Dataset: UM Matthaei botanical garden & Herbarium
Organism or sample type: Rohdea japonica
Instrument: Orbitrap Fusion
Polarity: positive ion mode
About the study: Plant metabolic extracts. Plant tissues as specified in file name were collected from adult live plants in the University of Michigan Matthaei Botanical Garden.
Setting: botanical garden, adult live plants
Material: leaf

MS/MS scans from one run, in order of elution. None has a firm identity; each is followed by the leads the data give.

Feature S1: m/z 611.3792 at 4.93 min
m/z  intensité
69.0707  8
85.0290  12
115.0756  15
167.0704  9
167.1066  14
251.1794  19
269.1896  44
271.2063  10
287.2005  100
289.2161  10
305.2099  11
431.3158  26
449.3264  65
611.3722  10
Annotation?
Precursor loses C6H10O5 to 449.3264, C6H12O6 to 431.3158. Likely formula C33H54O10 ([M+H]+, ion C33H55O10+). (p = 0.86)

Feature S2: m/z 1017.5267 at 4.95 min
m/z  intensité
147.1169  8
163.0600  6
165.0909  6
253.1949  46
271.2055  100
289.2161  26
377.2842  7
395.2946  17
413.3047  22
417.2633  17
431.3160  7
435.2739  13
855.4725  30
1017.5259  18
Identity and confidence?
Precursor loses C6H10O5 to 855.4725. Likely formula C50H80O21 ([M+H]+, ion C50H81O21+). (p = 0.71)

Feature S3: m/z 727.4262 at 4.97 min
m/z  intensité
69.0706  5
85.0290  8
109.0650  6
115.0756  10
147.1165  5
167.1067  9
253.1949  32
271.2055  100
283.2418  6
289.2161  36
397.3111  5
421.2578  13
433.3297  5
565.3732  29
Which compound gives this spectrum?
Precursor loses C6H10O5 to 565.3732. Likely formula C38H62O13 ([M+H]+, ion C38H63O13+). Class: Steroids and steroid derivatives. (p = 0.82)

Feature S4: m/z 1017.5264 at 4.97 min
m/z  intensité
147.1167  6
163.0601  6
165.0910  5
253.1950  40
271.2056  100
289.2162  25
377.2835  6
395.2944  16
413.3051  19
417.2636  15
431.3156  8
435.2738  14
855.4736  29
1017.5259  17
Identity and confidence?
Precursor loses C6H10O5 to 855.4736. Likely formula C50H80O21 ([M+H]+, ion C50H81O21+). Class: Steroids and steroid derivatives. (p = 0.71)

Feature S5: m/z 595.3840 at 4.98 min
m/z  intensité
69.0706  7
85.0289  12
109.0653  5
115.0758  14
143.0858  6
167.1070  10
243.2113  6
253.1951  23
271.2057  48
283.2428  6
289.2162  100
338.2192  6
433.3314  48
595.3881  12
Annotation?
Precursor loses C6H10O5 to 433.3314. Likely formula C33H54O9 ([M+H]+, ion C33H55O9+). (p = 0.89)

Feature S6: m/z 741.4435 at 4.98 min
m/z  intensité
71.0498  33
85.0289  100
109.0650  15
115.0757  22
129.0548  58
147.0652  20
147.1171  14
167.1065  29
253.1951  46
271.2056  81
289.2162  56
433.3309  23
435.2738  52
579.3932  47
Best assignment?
Tentatively CC1CCC2(OC1)OC1CC3C4CC(O)C5CC(OC6OC(CO)C(OC7OC(C)C(O)C(O)C7O)C(O)C6O)CCC5(C)C4CCC3(C)C1C2C or a related isomer (C39H64O13, [M+H]+). (p = 0.51)

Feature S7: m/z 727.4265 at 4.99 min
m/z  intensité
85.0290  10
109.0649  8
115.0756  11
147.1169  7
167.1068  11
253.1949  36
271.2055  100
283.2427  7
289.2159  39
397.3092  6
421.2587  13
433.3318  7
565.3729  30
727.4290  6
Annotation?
Precursor loses C6H10O5 to 565.3729. Likely formula C38H62O13 ([M+H]+, ion C38H63O13+). (p = 0.82)

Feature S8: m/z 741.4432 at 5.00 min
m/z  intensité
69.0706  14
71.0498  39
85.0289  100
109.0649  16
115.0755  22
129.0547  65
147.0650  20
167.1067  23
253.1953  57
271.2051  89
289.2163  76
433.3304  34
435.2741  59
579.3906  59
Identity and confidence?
Precursor loses C6H10O5 to 579.3906. Tentatively CC1CCC2(OC1)OC1CC3C4CC(O)C5CC(OC6OC(CO)C(OC7OC(C)C(O)C(O)C7O)C(O)C6O)CCC5(C)C4CCC3(C)C1C2C or a related isomer (C39H64O13, [M+H]+). (p = 0.51)

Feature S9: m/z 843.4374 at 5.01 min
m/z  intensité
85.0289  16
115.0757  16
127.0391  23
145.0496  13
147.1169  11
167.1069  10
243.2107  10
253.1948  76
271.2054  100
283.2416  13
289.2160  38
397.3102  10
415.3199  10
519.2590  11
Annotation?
Likely formula C42H66O17 ([M+H]+, ion C42H67O17+). (p = 0.85)

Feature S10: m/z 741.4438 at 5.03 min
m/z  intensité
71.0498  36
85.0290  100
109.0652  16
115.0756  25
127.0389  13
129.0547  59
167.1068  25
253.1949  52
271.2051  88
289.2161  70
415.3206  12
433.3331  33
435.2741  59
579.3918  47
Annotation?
Precursor loses C6H10O5 to 579.3918. Tentatively CC1CCC2(OC1)OC1CC3C4CC(O)C5CC(OC6OC(CO)C(OC7OC(C)C(O)C(O)C7O)C(O)C6O)CCC5(C)C4CCC3(C)C1C2C or a related isomer (C39H64O13, [M+H]+). (p = 0.51)

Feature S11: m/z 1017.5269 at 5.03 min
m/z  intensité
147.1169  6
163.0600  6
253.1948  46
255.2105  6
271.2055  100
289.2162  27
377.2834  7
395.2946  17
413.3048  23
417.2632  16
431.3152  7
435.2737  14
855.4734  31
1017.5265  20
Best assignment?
Precursor loses C6H10O5 to 855.4734. Likely formula C50H80O21 ([M+H]+, ion C50H81O21+). (p = 0.71)

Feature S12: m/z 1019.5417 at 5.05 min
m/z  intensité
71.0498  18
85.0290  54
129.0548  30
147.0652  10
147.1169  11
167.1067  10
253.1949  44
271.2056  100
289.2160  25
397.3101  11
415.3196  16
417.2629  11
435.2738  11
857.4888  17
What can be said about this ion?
Precursor loses C6H10O5 to 857.4888. Likely formula C50H82O21 ([M+H]+, ion C50H83O21+). (p = 0.83)

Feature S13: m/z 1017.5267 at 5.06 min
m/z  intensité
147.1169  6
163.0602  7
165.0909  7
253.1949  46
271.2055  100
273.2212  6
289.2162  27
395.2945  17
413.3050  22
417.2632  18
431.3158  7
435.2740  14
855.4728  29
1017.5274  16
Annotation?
Precursor loses C6H10O5 to 855.4728. Likely formula C50H80O21 ([M+H]+, ion C50H81O21+). (p = 0.71)

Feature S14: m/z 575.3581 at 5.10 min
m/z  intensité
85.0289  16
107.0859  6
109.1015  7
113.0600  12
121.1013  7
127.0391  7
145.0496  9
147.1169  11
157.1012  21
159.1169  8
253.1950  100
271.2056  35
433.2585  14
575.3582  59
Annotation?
Tentatively C=C1CCC2(OC1)OC1CC3C4CC=C5CC(OC6OC(CO)C(O)C(O)C6O)CCC5(C)C4CCC3(C)C1C2C or a related isomer (C33H50O8, [M+H]+). (p = 0.52).
Possible structures for C33H50O8 [M+H]+ (probability): C=C1CCC2(OC1)OC1CC3C4CC=C5CC(OC6OC(CO)C(O)C(O)C6O)CCC5(C)C4CCC3(C)C1C2C (0.19); not listed (0.81)

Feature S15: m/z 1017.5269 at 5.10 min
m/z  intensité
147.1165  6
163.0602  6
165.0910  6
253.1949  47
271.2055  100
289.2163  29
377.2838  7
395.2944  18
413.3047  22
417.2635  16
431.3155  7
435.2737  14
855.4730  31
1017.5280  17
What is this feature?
Precursor loses C6H10O5 to 855.4730. Likely formula C50H80O21 ([M+H]+, ion C50H81O21+). Class: Steroids and steroid derivatives. (p = 0.71)

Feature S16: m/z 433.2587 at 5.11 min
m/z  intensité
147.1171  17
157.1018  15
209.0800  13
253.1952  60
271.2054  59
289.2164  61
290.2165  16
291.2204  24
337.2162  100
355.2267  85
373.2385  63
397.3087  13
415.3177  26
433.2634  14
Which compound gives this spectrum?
Precursor loses C2H4O2 to 373.2385, C6H10O5 to 271.2054, C6H12O6 to 253.1952. Tentative composition C25H37O6+. (p = 0.71).
Possible structures for C25H36O6 [M+H]+ (probability): Oleandrigenin, CC(=O)OC1CC2(O)C3CCC4CC(O)CCC4(C)C3CCC2(C)C1C1=CC(=O)OC1 (0.07); 3-O-Acetylperiplogenin, CC(=O)OC1CCC2(C)C3CCC4(C)C(C5=CC(=O)OC5)CCC4(O)C3CCC2(O)C1 (0.05); not listed (0.88)

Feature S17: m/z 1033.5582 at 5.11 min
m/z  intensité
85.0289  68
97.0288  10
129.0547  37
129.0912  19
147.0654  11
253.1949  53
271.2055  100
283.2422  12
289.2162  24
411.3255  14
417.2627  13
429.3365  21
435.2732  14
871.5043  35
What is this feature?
Precursor loses C6H10O5 to 871.5043. Tentatively CC(CCC1(O)OC2CC3C4CC=C5CC(OC6OC(CO)C(O)C(OC7OCC(C)C(O)C7O)C6OC6OC(C)C(O)C(O)C6O)CCC5(C)C4CCC3(C)C2C1C)COC1OC(CO)C(O)C(O)C1O or a related isomer (C51H84O21, [M+H]+). Class: Steroids and steroid derivatives. (p = 0.50)

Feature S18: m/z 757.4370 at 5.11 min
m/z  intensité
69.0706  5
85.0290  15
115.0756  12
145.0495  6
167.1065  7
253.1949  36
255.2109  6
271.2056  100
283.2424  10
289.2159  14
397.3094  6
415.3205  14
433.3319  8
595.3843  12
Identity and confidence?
Precursor loses C6H10O5 to 595.3843. Likely formula C39H64O14 ([M+H]+, ion C39H65O14+). Class: Steroids and steroid derivatives. (p = 0.86)

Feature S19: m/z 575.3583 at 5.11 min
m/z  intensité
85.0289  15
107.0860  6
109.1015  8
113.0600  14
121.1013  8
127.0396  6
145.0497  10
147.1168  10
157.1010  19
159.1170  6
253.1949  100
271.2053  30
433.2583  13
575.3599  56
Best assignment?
Tentatively C=C1CCC2(OC1)OC1CC3C4CC=C5CC(OC6OC(CO)C(O)C(O)C6O)CCC5(C)C4CCC3(C)C1C2C or a related isomer (C33H50O8, [M+H]+). (p = 0.52).
Possible structures for C33H50O8 [M+H]+ (probability): C=C1CCC2(OC1)OC1CC3C4CC=C5CC(OC6OC(CO)C(O)C(O)C6O)CCC5(C)C4CCC3(C)C1C2C (0.19); not listed (0.81)

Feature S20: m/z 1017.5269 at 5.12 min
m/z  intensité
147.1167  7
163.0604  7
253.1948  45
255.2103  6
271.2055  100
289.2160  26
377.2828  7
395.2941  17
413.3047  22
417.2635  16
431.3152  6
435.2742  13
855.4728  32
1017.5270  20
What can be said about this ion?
Precursor loses C6H10O5 to 855.4728. Likely formula C50H80O21 ([M+H]+, ion C50H81O21+). (p = 0.71)

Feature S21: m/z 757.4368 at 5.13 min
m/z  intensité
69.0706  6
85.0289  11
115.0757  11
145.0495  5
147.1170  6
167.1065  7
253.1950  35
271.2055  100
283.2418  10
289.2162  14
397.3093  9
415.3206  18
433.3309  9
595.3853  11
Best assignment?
Precursor loses C6H10O5 to 595.3853. Likely formula C39H64O14 ([M+H]+, ion C39H65O14+). (p = 0.86)

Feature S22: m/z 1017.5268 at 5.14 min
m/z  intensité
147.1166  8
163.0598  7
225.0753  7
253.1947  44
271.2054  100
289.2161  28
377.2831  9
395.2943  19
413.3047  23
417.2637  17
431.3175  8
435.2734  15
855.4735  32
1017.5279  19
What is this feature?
Precursor loses C6H10O5 to 855.4735. Likely formula C50H80O21 ([M+H]+, ion C50H81O21+). Class: Steroids and steroid derivatives. (p = 0.71)

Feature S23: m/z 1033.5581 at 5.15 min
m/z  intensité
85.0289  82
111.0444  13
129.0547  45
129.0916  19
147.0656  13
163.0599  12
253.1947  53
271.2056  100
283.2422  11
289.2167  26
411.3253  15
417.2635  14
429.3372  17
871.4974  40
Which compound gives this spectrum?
Tentatively CC(CCC1(O)OC2CC3C4CC=C5CC(OC6OC(CO)C(O)C(OC7OCC(C)C(O)C7O)C6OC6OC(C)C(O)C(O)C6O)CCC5(C)C4CCC3(C)C2C1C)COC1OC(CO)C(O)C(O)C1O or a related isomer (C51H84O21, [M+H]+). Class: Steroids and steroid derivatives. (p = 0.50)

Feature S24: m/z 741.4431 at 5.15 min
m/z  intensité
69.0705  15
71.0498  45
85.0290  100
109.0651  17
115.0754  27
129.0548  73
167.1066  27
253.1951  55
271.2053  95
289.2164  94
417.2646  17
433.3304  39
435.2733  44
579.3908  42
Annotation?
Precursor loses C6H10O5 to 579.3908. Tentatively CC1CCC2(OC1)OC1CC3C4CC(O)C5CC(OC6OC(CO)C(OC7OC(C)C(O)C(O)C7O)C(O)C6O)CCC5(C)C4CCC3(C)C1C2C or a related isomer (C39H64O13, [M+H]+). (p = 0.51)

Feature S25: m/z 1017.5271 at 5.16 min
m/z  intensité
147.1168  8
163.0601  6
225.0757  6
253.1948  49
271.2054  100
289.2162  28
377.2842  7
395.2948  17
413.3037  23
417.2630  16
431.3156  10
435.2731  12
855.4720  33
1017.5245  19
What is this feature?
Precursor loses C6H10O5 to 855.4720. Likely formula C50H80O21 ([M+H]+, ion C50H81O21+). (p = 0.71)

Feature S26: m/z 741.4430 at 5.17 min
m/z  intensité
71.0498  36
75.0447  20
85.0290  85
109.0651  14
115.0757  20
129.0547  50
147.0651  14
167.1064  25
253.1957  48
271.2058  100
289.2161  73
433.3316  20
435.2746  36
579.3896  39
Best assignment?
Precursor loses C6H10O5 to 579.3896. Tentatively CC1CCC2(OC1)OC1CC3C4CC(O)C5CC(OC6OC(CO)C(OC7OC(C)C(O)C(O)C7O)C(O)C6O)CCC5(C)C4CCC3(C)C1C2C or a related isomer (C39H64O13, [M+H]+). (p = 0.51)

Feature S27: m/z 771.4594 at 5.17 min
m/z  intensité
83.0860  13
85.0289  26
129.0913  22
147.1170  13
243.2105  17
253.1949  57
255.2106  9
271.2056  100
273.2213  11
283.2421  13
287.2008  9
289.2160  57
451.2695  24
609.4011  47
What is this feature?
Small ions: 147.1170 C11H15+, 129.0913 C7H13O2+, 85.0289 C4H5O2+. No confident formula. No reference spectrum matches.

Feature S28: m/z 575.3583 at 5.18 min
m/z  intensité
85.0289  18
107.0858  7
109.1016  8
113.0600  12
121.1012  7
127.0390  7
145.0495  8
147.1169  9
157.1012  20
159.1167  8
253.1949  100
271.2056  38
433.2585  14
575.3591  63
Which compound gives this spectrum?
Tentatively C=C1CCC2(OC1)OC1CC3C4CC=C5CC(OC6OC(CO)C(O)C(O)C6O)CCC5(C)C4CCC3(C)C1C2C or a related isomer (C33H50O8, [M+H]+). (p = 0.52).
Possible structures for C33H50O8 [M+H]+ (probability): C=C1CCC2(OC1)OC1CC3C4CC=C5CC(OC6OC(CO)C(O)C(O)C6O)CCC5(C)C4CCC3(C)C1C2C (0.19); not listed (0.81)

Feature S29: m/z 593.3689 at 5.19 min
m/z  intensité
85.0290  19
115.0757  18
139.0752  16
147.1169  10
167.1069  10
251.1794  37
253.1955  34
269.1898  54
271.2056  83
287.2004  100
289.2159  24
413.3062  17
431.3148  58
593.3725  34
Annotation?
Precursor loses C6H10O5 to 431.3148, C6H12O6 to 413.3062. Likely formula C33H52O9 ([M+H]+, ion C33H53O9+). Class: Steroids and steroid derivatives. (p = 0.72)
